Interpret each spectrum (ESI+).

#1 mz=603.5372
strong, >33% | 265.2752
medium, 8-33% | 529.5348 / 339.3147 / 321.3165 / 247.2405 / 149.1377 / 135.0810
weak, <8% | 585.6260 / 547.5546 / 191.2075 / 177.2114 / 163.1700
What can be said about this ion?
Tentative composition C39H71O4+. Some main peaks are unassigned, so the spectrum may be mixed. Retention time: 1413 s.

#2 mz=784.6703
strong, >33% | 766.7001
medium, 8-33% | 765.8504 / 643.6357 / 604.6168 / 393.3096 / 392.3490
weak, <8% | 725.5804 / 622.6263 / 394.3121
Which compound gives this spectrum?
Tentative composition C46H90NO8+. This scan alone may not settle the call. Some main peaks are unassigned, so the spectrum may be mixed. Retention time: 1421 s.

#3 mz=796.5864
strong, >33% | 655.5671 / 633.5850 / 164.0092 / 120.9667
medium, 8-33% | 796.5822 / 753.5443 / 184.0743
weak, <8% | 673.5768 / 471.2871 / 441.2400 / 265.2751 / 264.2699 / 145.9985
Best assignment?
Tentative composition C43H84NNaO8P+. (p = 0.71). Retention time: 1417 s.
Assigned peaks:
  145.9985 = C2H6NNaO3P+
  164.0092 = C2H8NNaO4P+
  441.2400 = C21H39NaO6P+
  633.5850 = C41H77O4+
  655.5671 = C41H76NaO4+
  753.5443 = C41H79NaO8P+
  796.5822 = C43H84NNaO8P+ (precursor)

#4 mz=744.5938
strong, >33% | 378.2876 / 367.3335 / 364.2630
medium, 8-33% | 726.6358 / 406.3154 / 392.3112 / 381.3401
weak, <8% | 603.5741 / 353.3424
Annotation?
Tentative composition C42H83NO7P+. This scan alone may not settle the call. Retention time: 1416 s.

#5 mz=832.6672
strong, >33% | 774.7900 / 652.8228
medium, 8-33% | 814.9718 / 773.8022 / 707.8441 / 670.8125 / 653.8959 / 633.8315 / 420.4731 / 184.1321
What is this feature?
Tentative composition C48H91NNaO8+. This ion alone may not settle the call. Retention time: 1417 s.

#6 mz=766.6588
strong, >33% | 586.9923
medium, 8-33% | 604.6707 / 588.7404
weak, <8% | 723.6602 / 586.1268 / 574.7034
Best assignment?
The ion is C46H88NO7+. This scan alone may not settle the call. Some main peaks are unassigned, so the spectrum may be mixed. Retention time: 1422 s.

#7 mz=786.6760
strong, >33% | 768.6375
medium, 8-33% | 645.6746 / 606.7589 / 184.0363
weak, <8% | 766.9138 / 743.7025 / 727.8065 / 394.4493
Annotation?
A weak lead: HexCer 40:1;O2, C46H89NO8, [M+H]+. What was isolated is the M+2 isotope of that ion. (p = 0.51). Retention time: 1425 s.

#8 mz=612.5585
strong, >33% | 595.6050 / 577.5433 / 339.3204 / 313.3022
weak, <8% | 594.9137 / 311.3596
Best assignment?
Tentative composition C37H74NO5+. Some main peaks are unassigned, so the spectrum may be mixed. Retention time: 1408 s.

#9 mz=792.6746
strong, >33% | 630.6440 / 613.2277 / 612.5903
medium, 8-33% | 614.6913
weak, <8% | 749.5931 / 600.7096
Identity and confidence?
The ion is C48H90NO7+. This scan alone may not settle the call. Retention time: 1419 s.

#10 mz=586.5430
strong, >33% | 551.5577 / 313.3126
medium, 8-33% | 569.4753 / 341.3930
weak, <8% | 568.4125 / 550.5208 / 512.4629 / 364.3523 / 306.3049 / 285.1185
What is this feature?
The ion is C35H72NO5+. Some main peaks are unassigned, so the spectrum may be mixed. Retention time: 1403 s.

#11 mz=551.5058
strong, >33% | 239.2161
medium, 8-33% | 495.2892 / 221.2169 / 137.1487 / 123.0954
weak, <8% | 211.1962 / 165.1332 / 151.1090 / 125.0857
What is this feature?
The ion is C35H67O4+. This scan alone may not settle the call. Some main peaks are unassigned, so the spectrum may be mixed. Retention time: 1402 s.

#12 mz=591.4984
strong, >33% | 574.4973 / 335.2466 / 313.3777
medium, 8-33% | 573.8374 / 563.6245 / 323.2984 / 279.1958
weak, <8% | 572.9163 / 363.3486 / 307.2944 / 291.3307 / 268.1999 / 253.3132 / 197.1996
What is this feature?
The ion is C35H68NaO5+. This ion alone may not settle the call. Retention time: 1404 s.

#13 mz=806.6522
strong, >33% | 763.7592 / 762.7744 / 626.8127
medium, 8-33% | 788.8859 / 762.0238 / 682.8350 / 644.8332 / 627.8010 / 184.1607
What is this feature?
The ion is C46H89NNaO8+. This ion alone may not settle the call. Retention time: 1421 s.

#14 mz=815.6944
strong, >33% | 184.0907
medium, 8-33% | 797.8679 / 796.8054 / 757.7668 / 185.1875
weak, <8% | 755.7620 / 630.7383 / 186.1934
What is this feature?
Tentative composition C47H94N2O6P+. What was isolated is the M+2 isotope of that ion. Retention time: 1411 s.

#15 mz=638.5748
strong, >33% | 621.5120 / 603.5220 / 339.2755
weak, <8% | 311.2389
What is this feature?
Tentative composition C39H76NO5+. Retention time: 1411 s.

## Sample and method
Species: Homo sapiens
Mass spectrometer: LTQ Orbitrap Velos
Time: 48 h
Material: cells
Strain: HEK293T
Treatment: viral protein NSP13 plasmid
Study: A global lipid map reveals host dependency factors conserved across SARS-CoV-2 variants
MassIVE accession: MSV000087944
